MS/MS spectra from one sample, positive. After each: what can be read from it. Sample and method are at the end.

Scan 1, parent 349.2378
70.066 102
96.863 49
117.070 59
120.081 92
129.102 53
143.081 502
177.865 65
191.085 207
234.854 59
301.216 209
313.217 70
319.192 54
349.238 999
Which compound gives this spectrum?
Precursor loses 2 H2O to 313.217. Small ions: 143.081 C6H11N2O2+, 129.102 C6H13N2O+, 120.081 C8H10N+, 117.070 C9H9+, 70.066 C4H8N+. Possible markers: 120.081 (phenylalanine immonium), 70.066 (proline immonium). Retention time: 142 s.

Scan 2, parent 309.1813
55.055 41 C4H7+
72.081 44 C4H10N+
86.097 64 C5H12N+
101.060 125 C5H9O2+
209.128 262 C11H17N2O2+ (loss of C5H8O2)
309.180 999 C16H25N2O4+ precursor
Best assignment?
Likely formula C16H24N2O4 ([M+H]+, ion C16H25N2O4+). This scan alone may not settle the call. Retention time: 141 s.
Ranked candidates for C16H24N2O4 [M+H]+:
COCC(NC(=O)OC(C)(C)C)C(=O)NCc1ccccc1, p=10%
none of these, p=90%

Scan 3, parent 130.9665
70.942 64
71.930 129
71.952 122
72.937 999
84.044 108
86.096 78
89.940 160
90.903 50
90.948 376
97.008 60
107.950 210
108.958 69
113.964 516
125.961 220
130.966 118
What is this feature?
Likely inorganic or metal-containing ion. Retention time: 135 s.

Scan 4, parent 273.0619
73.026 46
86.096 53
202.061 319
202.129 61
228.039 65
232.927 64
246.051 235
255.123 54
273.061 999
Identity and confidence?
Likely metal adduct ion. Retention time: 138 s.

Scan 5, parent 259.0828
71.879 34
107.990 29
182.185 34
188.082 160 C10H10N3O+ (loss of C2HNO2)
191.870 35
220.087 31
232.072 124 C11H10N3O3+ (loss of HCN)
259.082 999 C12H11N4O3+ precursor
What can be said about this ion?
Best ion formula, uncertain: C12H11N4O3+. Retention time: 140 s.
Ranked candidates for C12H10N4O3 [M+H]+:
Cc1cc2[nH]c3nc(=O)[nH]c(=O)c-3nc2c(O)c1C (in silico), p=11%
Cn1c2nc3ccccc3[n+](=O)c-2c([O-])n(C)c1=O, p=3%
none of these, p=86%

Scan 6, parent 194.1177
58.066 201 C3H8N+ (loss of C8H8O2)
71.952 95
133.101 45 C10H13+ (loss of CH3NO2)
135.044 684 C8H7O2+ (loss of C3H9N)
194.117 999 C11H16NO2+ precursor
What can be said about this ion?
Tentatively (4-carboxyphenyl)methyl-trimethylazanium, C[N+](C)(C)Cc1ccc(C(=O)O)cc1 (C11H16NO2, [M]+). Retention time: 140 s.
Ranked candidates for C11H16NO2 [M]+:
(4-carboxyphenyl)methyl-trimethylazanium, C[N+](C)(C)Cc1ccc(C(=O)O)cc1, p=57%
(3-carboxyphenyl)methyl-trimethylazanium, C[N+](C)(C)Cc1cccc(C(=O)O)c1, p=6%
none of these, p=37%

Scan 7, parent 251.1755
115.029 43
120.081 230 C8H10N+ (loss of C6H13NO2)
151.123 121 C9H15N2+ (loss of C5H8O2)
204.138 75 C13H18NO+ (loss of CH5NO)
205.142 43
251.175 999 C14H23N2O2+ precursor
Annotation?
Best ion formula, uncertain: C14H23N2O2+. Retention time: 129 s.
Ranked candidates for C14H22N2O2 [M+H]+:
tert-butyl N-[2-(4-aminophenyl)ethyl]-N-methylcarbamate, CN(CCc1ccc(N)cc1)C(=O)OC(C)(C)C, p=10%
none of these, p=90%

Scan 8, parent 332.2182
70.065 66 C4H8N+
72.081 999 C4H10N+
74.060 284 C3H8NO+
86.097 350 C5H12N+
103.114 50
120.081 66 C8H10N+
128.107 305 C7H14NO+
132.101 83 C6H14NO2+
142.054 46
173.128 518 C8H17N2O2+ (loss of C7H13NO3)
183.112 67 C9H15N2O2+ (loss of C6H15NO3)
201.124 435 C9H17N2O3+ (loss of C6H13NO2)
233.149 362 C10H21N2O4+ (loss of C5H9NO)
313.972 52
What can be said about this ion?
Likely formula C15H29N3O5 ([M+H]+, ion C15H30N3O5+). Class: Polypeptides. Retention time: 143 s.
Ranked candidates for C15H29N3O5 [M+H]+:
Val-Thr-Leu, CC(C)CC(NC(=O)C(NC(=O)C(N)C(C)C)C(C)O)C(=O)O, p=16%
Val-Thr-Ile, CCC(C)C(NC(=O)C(NC(=O)C(N)C(C)C)C(C)O)C(=O)O, p=6%
none of these, p=78%

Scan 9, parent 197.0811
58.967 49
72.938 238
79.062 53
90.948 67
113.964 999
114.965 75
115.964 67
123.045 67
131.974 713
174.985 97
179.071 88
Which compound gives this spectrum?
Likely inorganic or metal-containing ion. Retention time: 133 s.

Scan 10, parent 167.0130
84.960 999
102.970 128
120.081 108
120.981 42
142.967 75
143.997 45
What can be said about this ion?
Likely calcium adduct ion: CaC5H7N2O2+. Retention time: 146 s.

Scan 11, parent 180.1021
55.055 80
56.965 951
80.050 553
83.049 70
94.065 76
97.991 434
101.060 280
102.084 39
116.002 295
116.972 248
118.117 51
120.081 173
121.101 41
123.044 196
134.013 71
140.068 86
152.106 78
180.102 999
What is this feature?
Best ion formula, uncertain: C10H14NO2+. Retention time: 142 s.

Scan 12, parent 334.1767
70.065 999 C4H8N+
84.081 45 C5H10N+
86.097 193 C5H12N+
120.081 50 C8H10N+
141.102 323 C7H13N2O+ (loss of C10H11NO3)
169.098 175 C8H13N2O2+ (loss of C9H11NO2)
188.071 65 C11H10NO2+ (loss of C6H14N2O2)
263.138 429 C14H19N2O3+ (loss of C3H5NO)
264.142 72
296.801 48
328.895 47
334.175 54 C17H24N3O4+ precursor
Annotation?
[M+H]+ of C17H23N3O4; probably Ala-Pro-Phe, CC(N)C(=O)N1CCCC1C(=O)NC(Cc1ccccc1)C(=O)O or a near isomer. Class: Polypeptides. Retention time: 136 s.
Ranked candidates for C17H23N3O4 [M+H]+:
Ala-Pro-Phe, CC(N)C(=O)N1CCCC1C(=O)NC(Cc1ccccc1)C(=O)O, p=75%
none of these, p=25%

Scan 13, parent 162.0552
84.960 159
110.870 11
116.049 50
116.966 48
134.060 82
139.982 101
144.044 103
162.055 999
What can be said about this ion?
Best ion formula, uncertain: C9H8NO2+. Retention time: 128 s.

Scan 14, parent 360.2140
70.065 136 C4H8N+
72.081 999 C4H10N+
84.044 57 C4H6NO+
86.096 191 C5H12N+
102.055 140 C4H8NO2+
120.081 41 C8H10N+
132.102 76 C6H14NO2+
197.129 138 C10H17N2O2+ (loss of C6H13NO4)
201.123 509 C9H17N2O3+ (loss of C7H13NO3)
229.119 321 C10H17N2O4+ (loss of C6H13NO2)
243.133 188 C11H19N2O4+ (loss of C5H11NO2)
Which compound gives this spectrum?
Likely formula C16H29N3O6 ([M+H]+, ion C16H30N3O6+). Retention time: 144 s.
Ranked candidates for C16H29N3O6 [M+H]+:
Val-Glu-Ile, CCC(C)C(NC(=O)C(CCC(=O)O)NC(=O)C(N)C(C)C)C(=O)O, p=7%
Glu-Val-Ile, CCC(C)C(NC(=O)C(NC(=O)C(N)CCC(=O)O)C(C)C)C(=O)O, p=3%
none of these, p=90%

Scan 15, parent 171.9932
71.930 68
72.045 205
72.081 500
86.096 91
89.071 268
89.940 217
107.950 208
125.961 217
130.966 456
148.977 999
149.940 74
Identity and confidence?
Likely inorganic or metal-containing ion. Retention time: 138 s.

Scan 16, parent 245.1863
70.065 449 C4H8N+ (loss of C8H17NO3)
80.080 68
84.081 136 C5H10N+ (loss of C7H15NO3)
86.096 999 C5H12N+ (loss of C7H13NO3)
227.062 81
Best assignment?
Likely formula C12H24N2O3 ([M+H]+, ion C12H25N2O3+). Class: Carboxylic acids and derivatives. Retention time: 133 s.
Ranked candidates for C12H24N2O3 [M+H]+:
Leucylleucine, CC(C)CC(N)C(=O)NC(CC(C)C)C(=O)O, p=20%
none of these, p=80%

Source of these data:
Organism: Rattus
Mass spectrometer: Q Exactive
Preparation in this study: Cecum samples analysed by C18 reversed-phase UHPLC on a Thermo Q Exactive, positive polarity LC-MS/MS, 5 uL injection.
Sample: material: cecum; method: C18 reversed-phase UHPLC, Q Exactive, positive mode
Data set: SEED - Rat Cecum
Tags: SEED, CMI, rat, cecum
Repository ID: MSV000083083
